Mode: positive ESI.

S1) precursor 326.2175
89.060 <100>(C4H9O2+) 133.086 <78>(C6H13O3+) 326.218 <51>(C14H32NO7+ precursor) 177.112 <11>(C8H17O4+) 87.044 <7>(C4H7O2+) 309.137 <6> 308.113 <5> 221.138 <5>(C10H21O5+) 291.123 <5> 309.191 <4>(C14H29O7+) 280.154 <4> 294.098 <4> 308.150 <3> 248.091 <3> 220.097 <3> 262.108 <3> 131.070 <2> 266.101 <2> 273.112 <2> 280.119 <2> 234.113 <2> 245.118 <2> 276.087 <2> 276.124 <2>
Identity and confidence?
C14H32NO7+; most likely C14H28O7 as [M+NH4]+. No structure assigned. Confidence 0.89. Retention time: 3.9 min.
Candidates, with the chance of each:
- 0.45 21-Crown-7, C1COCCOCCOCCOCCOCCOCCO1 as [M+NH4]+
- 0.12 C=COCCOCCOCCOCCOCCOCCO as [M+NH4]+
- 0.07 2-methyl-1,3,6,9,12,15,18-heptaoxacycloicosane, CC1OCCOCCOCCOCCOCCOCCO1 as [M+NH4]+
- 0.03 NCCOCCOCCOCCOCCOCCOCCO as [M+H]+
- 0.33 other

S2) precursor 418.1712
383.133 <100>(C18H23O9+) 323.112 <76>(C16H19O7+) 337.128 <73>(C17H21O7+) 305.102 <73>(C16H17O6+) 365.122 <73> 351.107 <72>(C17H19O8+) 365.160 <61> 277.107 <56>(C15H17O5+) 217.086 <50>(C13H13O3+) 355.139 <48>(C17H23O8+) 291.123 <48>(C16H19O5+) 305.138 <48>(C17H21O5+) 231.102 <47> 319.117 <46>(C17H19O6+) 369.116 <45> 263.092 <44> 259.097 <42>(C15H15O4+) 245.081 <41> 347.149 <40> 319.155 <39> 333.133 <38> 287.128 <38>(C17H19O4+) 333.097 <37>(C17H17O7+) 351.145 <37> 245.118 <37>(C15H17O3+) 383.172 <36> 291.087 <34>(C15H15O6+) 287.092 <33>(C16H15O5+)
Annotation?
C18H28NO10+; most likely C18H24O10 as [M+NH4]+. No structure assigned. Confidence 0.88. Retention time: 4.8 min.

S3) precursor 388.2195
240.098 <100>(C10H14N3O4+) 129.066 <87>(C5H9N2O2+) 84.045 <83>(C4H6NO+) 370.209 <77>(C16H28N5O5+) 128.082 <51>(C5H10N3O+) 239.114 <46>(C10H15N4O3+) 86.097 <44>(C5H12N+) 211.119 <41>(C9H15N4O2+) 132.102 <37>(C6H14NO2+) 83.061 <31>(C4H7N2+) 388.215 <31> 353.087 <30> 335.113 <29> 243.134 <28>(C11H19N2O4+) 212.103 <28>(C9H14N3O3+) 197.129 <25>(C10H17N2O2+) 257.125 <23>(C10H17N4O4+) 353.124 <22> 307.082 <22> 335.076 <19> 195.077 <17>(C9H11N2O3+) 317.102 <16> 325.093 <15> 289.107 <15> 353.186 <15> 101.071 <14>(C4H9N2O+) 371.091 <14> 242.149 <12>(C11H20N3O3+)
Which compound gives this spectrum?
[M+H]+ of C16H29N5O6; a weak lead is Gln-Gln-Ile, CCC(C)C(NC(=O)C(CCC(N)=O)NC(=O)C(N)CCC(N)=O)C(=O)O or something close to it. Confidence 0.50. Retention time: 2.0 min.
Candidates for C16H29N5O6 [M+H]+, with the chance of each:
- 0.28 Gln-Gln-Leu, CC(C)CC(NC(=O)C(CCC(N)=O)NC(=O)C(N)CCC(N)=O)C(=O)O
- 0.15 Gln-Gln-Ile, CCC(C)C(NC(=O)C(CCC(N)=O)NC(=O)C(N)CCC(N)=O)C(=O)O
- 0.57 other

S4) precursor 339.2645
141.091 <100>(C8H13O2+) 339.266 <71>(C19H35N2O3+ precursor) 109.065 <45>(C7H9O+) 81.070 <43>(C6H9+) 114.091 <26>(C6H12NO+) 131.118 <26>(C6H15N2O+) 99.081 <23>(C6H11O+) 196.097 <20>(C10H14NO3+) 271.202 <18>(C14H27N2O3+) 321.137 <10> 215.107 <9> 201.091 <9> 275.129 <9> 261.114 <9> 243.101 <9> 136.076 <9>(C8H10NO+) 307.128 <8> 168.102 <8>(C9H14NO2+) 199.181 <8>(C11H23N2O+) 303.160 <8> 322.132 <7> 173.096 <7>(C12H13O+) 261.150 <7> 233.116 <7> 229.122 <6> 219.100 <6> 157.101 <6>(C12H13+) 145.101 <6>(C11H13+)
What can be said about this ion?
Tentative composition C19H35N2O3+. Confidence 0.72. Retention time: 4.8 min.

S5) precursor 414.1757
379.176 <100> 361.165 <70> 301.143 <67>(C18H21O4+) 347.149 <66> 333.170 <60> 319.154 <60>(C18H23O5+) 319.118 <59>(C17H19O6+) 379.137 <59> 365.160 <50> 397.186 <48> 365.122 <48>(C18H21O8+) 347.112 <45>(C18H19O7+) 287.128 <43>(C17H19O4+) 329.138 <40> 273.148 <39>(C17H21O3+) 337.128 <39>(C17H21O7+) 273.112 <38>(C16H17O4+) 333.133 <38>(C18H21O6+) 315.159 <37> 259.097 <36> 351.143 <35>(C18H23O7+) 241.123 <35>(C16H17O2+) 291.123 <35>(C16H19O5+) 301.107 <35>(C17H17O5+) 204.175 <35>(C14H22N+) 397.148 <34> 245.118 <34>(C15H17O3+) 351.181 <34>
Which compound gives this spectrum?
Composition C19H28NO9+; not identified further. Confidence 1.00. Retention time: 6.3 min.

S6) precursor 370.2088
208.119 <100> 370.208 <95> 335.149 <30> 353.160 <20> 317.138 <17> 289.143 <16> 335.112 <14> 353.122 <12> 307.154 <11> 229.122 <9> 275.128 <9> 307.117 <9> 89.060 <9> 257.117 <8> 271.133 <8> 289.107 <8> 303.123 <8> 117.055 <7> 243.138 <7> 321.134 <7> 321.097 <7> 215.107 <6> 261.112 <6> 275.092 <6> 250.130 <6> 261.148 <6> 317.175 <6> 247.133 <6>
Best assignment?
By mass alone: 117.055 C5H9O3+, 89.060 C4H9O2+. Retention time: 5.2 min.

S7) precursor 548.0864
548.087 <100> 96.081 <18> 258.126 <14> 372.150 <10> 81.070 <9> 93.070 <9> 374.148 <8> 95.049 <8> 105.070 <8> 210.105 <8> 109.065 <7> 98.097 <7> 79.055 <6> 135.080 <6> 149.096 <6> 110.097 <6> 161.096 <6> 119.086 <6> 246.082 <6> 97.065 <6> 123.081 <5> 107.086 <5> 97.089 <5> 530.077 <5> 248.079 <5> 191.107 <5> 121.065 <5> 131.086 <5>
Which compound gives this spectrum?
Losses from the precursor: H2O to 530.077. By mass alone: 161.096 C11H13O+, 149.096 C10H13O+, 135.080 C9H11O+, 131.086 C10H11+, 123.081 C8H11O+, 121.065 C8H9O+, 119.086 C9H11+, 110.097 C7H12N+, 109.065 C7H9O+, 107.086 C8H11+, 105.070 C8H9+, 98.097 C6H12N+, 97.065 C6H9O+, 96.081 C6H10N+, 95.049 C6H7O+, 93.070 C7H9+, 81.070 C6H9+, 79.055 C6H7+. Retention time: 8.4 min.

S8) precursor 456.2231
407.167 <100> 329.138 <71>(C19H21O5+) 347.149 <57>(C19H23O6+) 389.158 <55> 389.197 <55> 361.164 <54>(C20H25O6+) 107.086 <52>(C8H11+) 379.176 <50>(C20H27O7+) 301.144 <48> 269.117 <46> 421.177 <45> 329.175 <45>(C20H25O4+) 287.128 <44> 315.160 <43>(C19H23O4+) 315.123 <43> 343.155 <42>(C20H23O5+) 357.170 <42>(C21H25O5+) 283.133 <42> 133.101 <41>(C10H13+) 109.065 <41>(C7H9O+) 121.101 <41>(C9H13+) 241.123 <40>(C16H17O2+) 157.102 <39>(C12H13+) 343.191 <39>(C21H27O4+) 375.140 <37> 259.133 <36>(C16H19O3+) 371.188 <36> 297.149 <36>(C19H21O3+)
Identity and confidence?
C22H34NO9+; most likely C22H30O9 as [M+NH4]+. No structure assigned. Confidence 0.94. Retention time: 8.4 min.

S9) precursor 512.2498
434.208 <100> 494.228 <72> 348.171 <70> 445.179 <41> 477.205 <39> 408.192 <35> 463.198 <35> 417.190 <33>(C23H29O7+) 135.081 <32>(C9H11O+) 339.158 <28> 385.163 <28> 191.107 <28>(C12H15O2+) 109.065 <27>(C7H9O+) 325.144 <27> 105.070 <26>(C8H9+) 119.086 <26>(C9H11+) 403.179 <26> 95.085 <25>(C7H11+) 107.085 <25>(C8H11+) 367.153 <25> 495.226 <23> 121.065 <23>(C8H9O+) 95.049 <23>(C6H7O+) 147.081 <22>(C10H11O+) 109.101 <22>(C8H13+) 159.080 <22>(C11H11O+) 357.171 <22> 121.101 <21>(C9H13+)
Annotation?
C25H38NO10+; most likely C25H34O10 as [M+NH4]+. No structure assigned. This scan alone may not settle the call. Confidence 0.93. Retention time: 8.3 min.

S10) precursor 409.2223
327.159 <100>(C20H23O4+) 359.186 <82>(C21H27O5+) 299.165 <74>(C19H23O3+) 285.149 <72> 191.070 <66>(C11H11O3+) 149.060 <59>(C9H9O2+) 173.096 <52>(C12H13O+) 161.096 <41>(C11H13O+) 115.076 <41>(C6H11O2+) 281.154 <41>(C19H21O2+) 221.153 <41>(C14H21O2+) 95.086 <38>(C7H11+) 143.070 <38>(C7H11O3+) 309.149 <37>(C20H21O3+) 215.107 <31>(C14H15O2+) 271.097 <30> 133.101 <28>(C10H13+) 201.091 <26>(C13H13O2+) 163.076 <25>(C10H11O2+) 149.096 <25>(C10H13O+) 175.148 <24>(C13H19+) 317.175 <24>(C19H25O4+) 243.102 <23> 257.154 <23>(C17H21O2+) 83.049 <22>(C5H7O+) 233.117 <21>(C14H17O3+) 119.086 <21>(C9H11+) 191.107 <20>(C12H15O2+)
Which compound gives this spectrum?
C22H33O7+; most likely C22H32O7 as [M+H]+. No structure assigned. Confidence 0.88. Retention time: 8.0 min.

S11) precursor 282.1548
88.039 <100>(C3H6NO2+) 89.060 <85>(C4H9O2+ from *CCOCCO) 239.149 <66>(C10H23O6+) 133.086 <61>(C6H13O3+ from *CCOCCOCCO) 264.124 <52> 264.087 <23> 265.118 <18> 204.102 <14> 264.160 <13> 98.060 <12>(C5H8NO+) 80.050 <11>(C5H6N+) 250.107 <11> 236.128 <11> 246.112 <10> 222.076 <9> 208.133 <9> 232.096 <9> 222.148 <8> 176.107 <8> 133.050 <8>(C5H9O4+) 177.113 <8>(C8H17O4+ from *CCOCCOCCOCCO) 83.049 <8>(C5H7O+) 222.111 <7> 218.118 <7> 162.091 <7>(C10H12NO+) 236.091 <7> 237.124 <7> 246.075 <7>
Annotation?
Likely NC(=O)OCCOCCOCCOCCOCCO (C11H23NO7, [M+H]+). Confidence 0.70. Retention time: 2.7 min.
Candidates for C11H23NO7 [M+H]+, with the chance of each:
- 0.70 NC(=O)OCCOCCOCCOCCOCCO
- 0.30 other

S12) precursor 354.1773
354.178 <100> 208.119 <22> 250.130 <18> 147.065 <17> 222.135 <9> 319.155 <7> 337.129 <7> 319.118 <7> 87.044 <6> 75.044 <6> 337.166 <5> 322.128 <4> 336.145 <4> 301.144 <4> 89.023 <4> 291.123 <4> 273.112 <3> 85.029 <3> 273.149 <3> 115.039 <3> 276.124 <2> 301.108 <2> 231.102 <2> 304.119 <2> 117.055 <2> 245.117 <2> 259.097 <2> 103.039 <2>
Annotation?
Losses from the precursor: C5H8O4 to 222.135, C6H10O4 to 208.119. By mass alone: 147.065 C6H11O4+, 117.055 C5H9O3+, 115.039 C5H7O3+, 103.039 C4H7O3+, 89.023 C3H5O3+, 87.044 C4H7O2+, 85.029 C4H5O2+, 75.044 C3H7O2+. Retention time: 4.9 min.

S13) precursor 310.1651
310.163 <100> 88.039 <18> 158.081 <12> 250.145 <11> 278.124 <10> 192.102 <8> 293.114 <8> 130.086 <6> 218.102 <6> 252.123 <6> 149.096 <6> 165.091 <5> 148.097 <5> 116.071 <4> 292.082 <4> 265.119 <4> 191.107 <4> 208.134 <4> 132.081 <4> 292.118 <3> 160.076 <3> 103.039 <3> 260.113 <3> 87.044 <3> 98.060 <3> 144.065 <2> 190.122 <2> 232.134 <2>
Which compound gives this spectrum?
Losses from the precursor: C2H4O2 to 250.145. By mass alone: 158.081 C7H12NO3+, 149.096 C10H13O+, 148.097 C6H14NO3+, 144.065 C6H10NO3+, 132.081 C9H10N+, 130.086 C6H12NO2+, 116.071 C5H10NO2+, 103.039 C4H7O3+, 98.060 C5H8NO+, 88.039 C3H6NO2+, 87.044 C4H7O2+. Retention time: 0.7 min.

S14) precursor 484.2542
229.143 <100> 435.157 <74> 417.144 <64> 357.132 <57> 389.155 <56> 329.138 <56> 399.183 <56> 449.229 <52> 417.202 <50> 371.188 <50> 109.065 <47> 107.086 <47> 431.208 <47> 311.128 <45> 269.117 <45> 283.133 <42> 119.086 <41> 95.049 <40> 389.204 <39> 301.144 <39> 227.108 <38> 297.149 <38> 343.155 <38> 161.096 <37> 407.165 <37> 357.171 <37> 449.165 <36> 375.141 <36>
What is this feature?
Composition C24H38NO9+; not identified further. Retention time: 7.7 min.

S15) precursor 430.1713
395.133 <100>(C19H23O9+) 183.102 <76>(C10H15O3+) 349.128 <73>(C18H21O7+) 377.160 <69> 377.122 <59>(C19H21O8+) 395.172 <57> 335.113 <57>(C17H19O7+) 367.139 <53>(C18H23O8+) 165.091 <51>(C10H13O2+) 125.060 <50>(C7H9O2+) 363.107 <49>(C18H19O8+) 317.102 <48>(C17H17O6+) 331.154 <45> 317.139 <45>(C18H21O5+) 349.165 <43> 289.107 <43>(C16H17O5+) 143.070 <43>(C7H11O3+) 95.049 <42>(C6H7O+) 109.065 <42>(C7H9O+) 303.123 <40>(C17H19O5+) 359.149 <40> 381.118 <39>(C18H21O9+) 133.086 <39>(C6H13O3+) 345.134 <37> 331.118 <37>(C18H19O6+) 83.049 <37>(C5H7O+) 89.060 <37>(C4H9O2+) 363.145 <36>
What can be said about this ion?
Tentative composition C19H28NO10+. Confidence 0.80. Retention time: 4.9 min.

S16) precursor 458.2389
121.029 <100>(C7H5O2+) 422.131 <80> 409.191 <72> 391.176 <71>(C21H27O7+) 331.154 <64>(C19H23O5+) 101.060 <58>(C5H9O2+) 377.160 <51>(C20H25O7+) 271.133 <49> 313.143 <48>(C19H21O4+) 285.149 <48> 363.183 <47> 299.128 <46> 349.166 <45>(C19H25O6+) 93.070 <43>(C7H9+) 317.139 <43> 257.117 <43> 229.123 <42>(C15H17O2+) 215.108 <42>(C14H15O2+) 289.144 <42> 109.065 <40>(C7H9O+) 187.112 <40>(C13H15O+) 359.149 <39>(C20H23O6+) 107.086 <39>(C8H11+) 119.086 <39>(C9H11+) 349.128 <39> 271.099 <39> 135.080 <39>(C9H11O+) 423.205 <38>
What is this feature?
Tentative composition C22H36NO9+. Confidence 0.56. Retention time: 8.5 min.

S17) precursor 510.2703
107.086 <100>(C8H11+) 109.065 <93>(C7H9O+) 93.070 <90>(C7H9+) 95.086 <86>(C7H11+) 133.101 <84>(C10H13+) 157.101 <81>(C12H13+) 289.118 <78> 182.154 <75>(C11H20NO+) 109.102 <73>(C8H13+) 81.070 <72>(C6H9+) 95.049 <72>(C6H7O+) 135.081 <69>(C9H11O+) 149.097 <69>(C10H13O+) 119.086 <67>(C9H11+) 121.101 <65>(C9H13+) 173.096 <63>(C12H13O+) 161.097 <62>(C11H13O+) 171.117 <60>(C13H15+) 145.101 <59>(C11H13+) 131.086 <59>(C10H11+) 165.091 <58>(C10H13O2+) 83.049 <58>(C5H7O+) 97.065 <58>(C6H9O+) 99.044 <57>(C5H7O2+) 159.117 <56>(C12H15+) 475.239 <56> 323.165 <56> 415.221 <56>(C20H33NO8+•)
What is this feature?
Tentative composition C26H40NO9+. Confidence 0.56. Retention time: 8.5 min.

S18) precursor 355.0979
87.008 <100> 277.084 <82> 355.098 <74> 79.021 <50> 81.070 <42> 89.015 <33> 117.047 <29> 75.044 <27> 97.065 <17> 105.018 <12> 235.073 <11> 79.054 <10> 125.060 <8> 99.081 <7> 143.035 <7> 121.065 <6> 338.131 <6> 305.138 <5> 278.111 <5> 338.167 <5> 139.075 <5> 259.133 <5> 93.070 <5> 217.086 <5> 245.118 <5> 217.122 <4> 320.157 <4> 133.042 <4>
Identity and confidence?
By mass alone: 125.060 C7H9O2+, 121.065 C8H9O+, 105.018 C3H5O4+, 99.081 C6H11O+, 97.065 C6H9O+, 87.008 C3H3O3+, 81.070 C6H9+, 79.054 C6H7+, 75.044 C3H7O2+. Retention time: 6.6 min.

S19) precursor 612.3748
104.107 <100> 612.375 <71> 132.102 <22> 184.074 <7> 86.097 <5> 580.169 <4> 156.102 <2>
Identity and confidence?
Ranked ion formulas (unconfirmed): C32H54NO10+ (score 0.88, explains 92%). If C32H54NO10+: assigned ions: 132.102 C6H14NO2+, 104.107 C5H14NO+, 86.097 C5H12N+. Retention time: 7.9 min.

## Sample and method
Source given for the study: Ocean Environmental Samples
Instrument: Q Exactive
Run details: method: Q Exactive LC-MS
Project: 220420 PlumesBlooms EnvMetabOrbi
MassIVE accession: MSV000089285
